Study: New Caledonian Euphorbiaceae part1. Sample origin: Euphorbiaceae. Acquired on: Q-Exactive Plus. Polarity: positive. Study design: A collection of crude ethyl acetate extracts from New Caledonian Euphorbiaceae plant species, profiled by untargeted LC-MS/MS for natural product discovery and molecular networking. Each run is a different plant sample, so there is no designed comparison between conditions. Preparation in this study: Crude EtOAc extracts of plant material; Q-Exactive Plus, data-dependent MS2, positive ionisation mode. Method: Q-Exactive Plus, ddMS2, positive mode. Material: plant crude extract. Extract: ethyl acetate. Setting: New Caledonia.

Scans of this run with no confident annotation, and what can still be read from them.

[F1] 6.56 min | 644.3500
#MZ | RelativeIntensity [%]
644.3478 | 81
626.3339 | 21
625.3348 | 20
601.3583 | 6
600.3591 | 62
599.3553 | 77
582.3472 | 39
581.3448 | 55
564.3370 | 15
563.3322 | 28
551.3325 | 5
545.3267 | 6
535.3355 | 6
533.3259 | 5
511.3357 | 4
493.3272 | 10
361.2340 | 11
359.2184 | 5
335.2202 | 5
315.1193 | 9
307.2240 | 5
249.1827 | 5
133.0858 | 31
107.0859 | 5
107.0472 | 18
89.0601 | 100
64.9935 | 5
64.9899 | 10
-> Likely formula C34H52O10 ([M+Na]+, ion C34H52NaO10+). The selected precursor is its M+1 isotope peak.

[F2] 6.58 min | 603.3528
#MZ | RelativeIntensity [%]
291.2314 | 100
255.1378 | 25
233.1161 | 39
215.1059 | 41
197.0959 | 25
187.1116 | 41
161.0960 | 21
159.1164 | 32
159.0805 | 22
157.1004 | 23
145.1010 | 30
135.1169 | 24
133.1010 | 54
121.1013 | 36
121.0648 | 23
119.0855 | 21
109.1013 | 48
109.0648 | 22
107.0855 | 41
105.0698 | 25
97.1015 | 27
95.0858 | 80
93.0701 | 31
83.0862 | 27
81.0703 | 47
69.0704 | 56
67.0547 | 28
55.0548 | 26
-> Fragments with one fitting formula: 159.1164 C12H15+, 145.1010 C11H13+, 121.0648 C8H9O+, 119.0855 C9H11+, 109.1013 C8H13+, 109.0648 C7H9O+, 107.0855 C8H11+, 105.0698 C8H9+, 97.1015 C7H13+, 95.0858 C7H11+, 93.0701 C7H9+, 83.0862 C6H11+, 81.0703 C6H9+, 69.0704 C5H9+, 67.0547 C5H7+, 55.0548 C4H7+. No confident formula. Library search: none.

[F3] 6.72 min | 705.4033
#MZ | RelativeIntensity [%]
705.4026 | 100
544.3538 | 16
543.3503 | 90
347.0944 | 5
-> No confident formula. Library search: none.

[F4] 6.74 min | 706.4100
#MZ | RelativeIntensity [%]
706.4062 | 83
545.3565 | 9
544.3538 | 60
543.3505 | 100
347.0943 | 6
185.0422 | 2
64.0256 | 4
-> Likely formula C33H62O14 ([M+Na]+, ion C33H62NaO14+). The selected precursor is its M+1 isotope peak.

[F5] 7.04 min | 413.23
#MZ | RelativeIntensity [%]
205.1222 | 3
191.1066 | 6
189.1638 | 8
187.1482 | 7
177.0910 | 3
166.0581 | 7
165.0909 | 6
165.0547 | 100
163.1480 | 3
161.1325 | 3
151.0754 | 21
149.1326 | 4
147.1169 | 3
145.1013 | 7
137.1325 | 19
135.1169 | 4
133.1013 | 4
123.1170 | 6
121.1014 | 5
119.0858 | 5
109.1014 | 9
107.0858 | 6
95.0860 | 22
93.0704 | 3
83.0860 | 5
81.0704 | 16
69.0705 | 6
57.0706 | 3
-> Fragments with one fitting formula: 145.1013 C11H13+, 137.1325 C10H17+, 123.1170 C9H15+, 109.1014 C8H13+, 107.0858 C8H11+, 95.0860 C7H11+, 81.0704 C6H9+, 69.0705 C5H9+. No confident formula. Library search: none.

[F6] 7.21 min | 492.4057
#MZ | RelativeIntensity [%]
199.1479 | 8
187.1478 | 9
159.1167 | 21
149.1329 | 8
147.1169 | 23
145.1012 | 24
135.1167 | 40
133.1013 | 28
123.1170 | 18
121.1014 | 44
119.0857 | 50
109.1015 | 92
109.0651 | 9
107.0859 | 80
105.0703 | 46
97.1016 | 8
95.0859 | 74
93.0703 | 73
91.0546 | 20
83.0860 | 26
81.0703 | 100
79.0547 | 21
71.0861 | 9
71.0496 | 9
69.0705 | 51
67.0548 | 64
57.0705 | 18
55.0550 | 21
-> Fragments with one fitting formula: 159.1167 C12H15+, 149.1329 C11H17+, 147.1169 C11H15+, 145.1012 C11H13+, 123.1170 C9H15+, 119.0857 C9H11+, 109.1015 C8H13+, 109.0651 C7H9O+, 107.0859 C8H11+, 105.0703 C8H9+, 97.1016 C7H13+, 95.0859 C7H11+, 93.0703 C7H9+, 91.0546 C7H7+, 83.0860 C6H11+, 81.0703 C6H9+, 79.0547 C6H7+, 71.0861 C5H11+, 71.0496 C4H7O+, 69.0705 C5H9+, 67.0548 C5H7+, 57.0705 C4H9+, 55.0550 C4H7+. Commonly read as 91.0546 (benzyl or tropylium), though other structures fit. No confident formula. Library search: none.

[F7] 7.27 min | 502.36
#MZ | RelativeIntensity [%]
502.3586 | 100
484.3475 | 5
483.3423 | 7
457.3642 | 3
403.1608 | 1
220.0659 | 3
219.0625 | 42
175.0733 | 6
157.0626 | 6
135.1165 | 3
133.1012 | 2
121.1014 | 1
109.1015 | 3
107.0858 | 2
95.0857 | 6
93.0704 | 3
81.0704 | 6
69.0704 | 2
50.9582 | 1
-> Best ion formula, uncertain: C29H50NaO5+. The selected precursor is its M+1 isotope peak.

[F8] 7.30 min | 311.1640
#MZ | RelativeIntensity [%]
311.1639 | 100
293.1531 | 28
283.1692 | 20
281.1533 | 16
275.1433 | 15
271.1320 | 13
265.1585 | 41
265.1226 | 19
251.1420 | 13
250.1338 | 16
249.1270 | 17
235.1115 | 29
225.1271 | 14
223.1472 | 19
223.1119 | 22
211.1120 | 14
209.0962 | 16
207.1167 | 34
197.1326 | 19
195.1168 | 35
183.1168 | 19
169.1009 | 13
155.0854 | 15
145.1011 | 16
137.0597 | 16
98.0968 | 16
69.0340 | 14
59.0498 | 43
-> Fragments with one fitting formula: 169.1009 C13H13+, 155.0854 C12H11+, 145.1011 C11H13+, 98.0968 C6H12N+, 69.0340 C4H5O+, 59.0498 C3H7O+. No confident formula. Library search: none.

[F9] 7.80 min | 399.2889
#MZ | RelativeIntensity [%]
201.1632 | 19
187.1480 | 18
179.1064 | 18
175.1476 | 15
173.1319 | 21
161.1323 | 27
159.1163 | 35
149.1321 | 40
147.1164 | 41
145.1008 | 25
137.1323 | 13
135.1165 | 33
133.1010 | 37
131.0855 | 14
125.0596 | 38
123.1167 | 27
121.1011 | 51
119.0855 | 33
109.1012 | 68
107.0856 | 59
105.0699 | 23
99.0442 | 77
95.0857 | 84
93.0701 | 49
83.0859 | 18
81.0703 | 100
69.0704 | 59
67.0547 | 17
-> Fragments with one fitting formula: 161.1323 C12H17+, 149.1321 C11H17+, 147.1164 C11H15+, 145.1008 C11H13+, 137.1323 C10H17+, 131.0855 C10H11+, 123.1167 C9H15+, 119.0855 C9H11+, 109.1012 C8H13+, 107.0856 C8H11+, 105.0699 C8H9+, 99.0442 C5H7O2+, 95.0857 C7H11+, 93.0701 C7H9+, 83.0859 C6H11+, 81.0703 C6H9+, 69.0704 C5H9+, 67.0547 C5H7+. No confident formula. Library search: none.

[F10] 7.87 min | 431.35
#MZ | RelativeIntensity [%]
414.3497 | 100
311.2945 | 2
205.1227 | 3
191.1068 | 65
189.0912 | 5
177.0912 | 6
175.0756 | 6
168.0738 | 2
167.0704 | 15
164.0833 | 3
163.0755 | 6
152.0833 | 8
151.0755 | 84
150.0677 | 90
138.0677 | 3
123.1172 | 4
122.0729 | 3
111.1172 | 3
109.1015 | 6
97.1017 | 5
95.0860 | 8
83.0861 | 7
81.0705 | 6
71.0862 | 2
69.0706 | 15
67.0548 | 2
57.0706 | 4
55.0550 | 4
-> Fragments with one fitting formula: 109.1015 C8H13+, 97.1017 C7H13+, 95.0860 C7H11+, 83.0861 C6H11+, 81.0705 C6H9+, 69.0706 C5H9+. No confident formula. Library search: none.

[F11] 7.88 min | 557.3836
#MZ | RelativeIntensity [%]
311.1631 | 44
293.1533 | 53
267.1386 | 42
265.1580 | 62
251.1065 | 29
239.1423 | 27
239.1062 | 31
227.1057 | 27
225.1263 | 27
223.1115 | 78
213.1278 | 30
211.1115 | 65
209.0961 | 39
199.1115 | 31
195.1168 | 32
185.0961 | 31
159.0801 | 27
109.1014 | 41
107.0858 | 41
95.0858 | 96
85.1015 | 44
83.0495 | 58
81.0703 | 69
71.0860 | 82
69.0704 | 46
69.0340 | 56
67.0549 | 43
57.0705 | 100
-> Fragments with one fitting formula: 109.1014 C8H13+, 107.0858 C8H11+, 95.0858 C7H11+, 85.1015 C6H13+, 83.0495 C5H7O+, 81.0703 C6H9+, 71.0860 C5H11+, 69.0704 C5H9+, 69.0340 C4H5O+, 67.0549 C5H7+, 57.0705 C4H9+. No confident formula. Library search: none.

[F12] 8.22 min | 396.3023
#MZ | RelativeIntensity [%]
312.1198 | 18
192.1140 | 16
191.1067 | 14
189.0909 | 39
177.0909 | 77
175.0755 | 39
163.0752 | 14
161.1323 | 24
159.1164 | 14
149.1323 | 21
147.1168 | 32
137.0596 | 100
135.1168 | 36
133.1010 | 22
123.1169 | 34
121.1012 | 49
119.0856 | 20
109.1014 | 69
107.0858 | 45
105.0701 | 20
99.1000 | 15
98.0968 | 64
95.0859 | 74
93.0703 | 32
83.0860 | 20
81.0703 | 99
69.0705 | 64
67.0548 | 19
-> Fragments with one fitting formula: 161.1323 C12H17+, 159.1164 C12H15+, 149.1323 C11H17+, 147.1168 C11H15+, 123.1169 C9H15+, 119.0856 C9H11+, 109.1014 C8H13+, 107.0858 C8H11+, 105.0701 C8H9+, 98.0968 C6H12N+, 95.0859 C7H11+, 93.0703 C7H9+, 83.0860 C6H11+, 81.0703 C6H9+, 69.0705 C5H9+, 67.0548 C5H7+. No confident formula. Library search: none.

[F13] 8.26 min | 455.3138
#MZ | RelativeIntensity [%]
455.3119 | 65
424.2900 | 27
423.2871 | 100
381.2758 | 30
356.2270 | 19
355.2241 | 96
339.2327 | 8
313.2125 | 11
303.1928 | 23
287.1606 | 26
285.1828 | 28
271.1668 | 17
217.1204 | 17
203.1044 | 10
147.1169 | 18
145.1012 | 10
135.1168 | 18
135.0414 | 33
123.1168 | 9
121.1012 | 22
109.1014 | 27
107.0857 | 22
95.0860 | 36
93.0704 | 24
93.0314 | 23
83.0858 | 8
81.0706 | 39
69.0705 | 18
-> Fragments with one fitting formula: 147.1169 C11H15+, 145.1012 C11H13+, 123.1168 C9H15+, 109.1014 C8H13+, 107.0857 C8H11+, 95.0860 C7H11+, 93.0704 C7H9+, 83.0858 C6H11+, 81.0706 C6H9+, 69.0705 C5H9+. No confident formula. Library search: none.

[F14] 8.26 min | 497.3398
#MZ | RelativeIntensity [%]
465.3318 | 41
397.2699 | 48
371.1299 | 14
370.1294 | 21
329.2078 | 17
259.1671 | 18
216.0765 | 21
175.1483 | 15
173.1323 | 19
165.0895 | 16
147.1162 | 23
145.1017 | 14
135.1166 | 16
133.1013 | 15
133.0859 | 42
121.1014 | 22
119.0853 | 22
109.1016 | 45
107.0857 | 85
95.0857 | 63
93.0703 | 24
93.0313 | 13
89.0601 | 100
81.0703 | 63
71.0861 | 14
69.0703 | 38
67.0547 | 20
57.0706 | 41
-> Fragments with one fitting formula: 173.1323 C13H17+, 145.1017 C11H13+, 119.0853 C9H11+, 109.1016 C8H13+, 107.0857 C8H11+, 95.0857 C7H11+, 93.0703 C7H9+, 89.0601 C4H9O2+, 81.0703 C6H9+, 71.0861 C5H11+, 69.0703 C5H9+, 67.0547 C5H7+, 57.0706 C4H9+. Commonly read as 89.0601 (polyethylene glycol unit), though other structures fit. No confident formula. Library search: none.

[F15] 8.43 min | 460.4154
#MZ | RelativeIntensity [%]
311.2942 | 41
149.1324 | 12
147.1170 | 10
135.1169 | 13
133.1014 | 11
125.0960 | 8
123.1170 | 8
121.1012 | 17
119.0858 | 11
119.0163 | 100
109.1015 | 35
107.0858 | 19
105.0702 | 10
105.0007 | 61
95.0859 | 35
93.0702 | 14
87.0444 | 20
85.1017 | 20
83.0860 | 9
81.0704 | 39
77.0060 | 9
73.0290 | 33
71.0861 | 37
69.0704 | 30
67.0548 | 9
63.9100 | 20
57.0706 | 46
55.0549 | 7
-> Fragments with one fitting formula: 149.1324 C11H17+, 147.1170 C11H15+, 125.0960 C8H13O+, 123.1170 C9H15+, 119.0858 C9H11+, 109.1015 C8H13+, 107.0858 C8H11+, 105.0702 C8H9+, 95.0859 C7H11+, 93.0702 C7H9+, 87.0444 C4H7O2+, 85.1017 C6H13+, 83.0860 C6H11+, 81.0704 C6H9+, 73.0290 C3H5O2+, 71.0861 C5H11+, 69.0704 C5H9+, 67.0548 C5H7+, 57.0706 C4H9+, 55.0549 C4H7+. No confident formula. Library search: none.
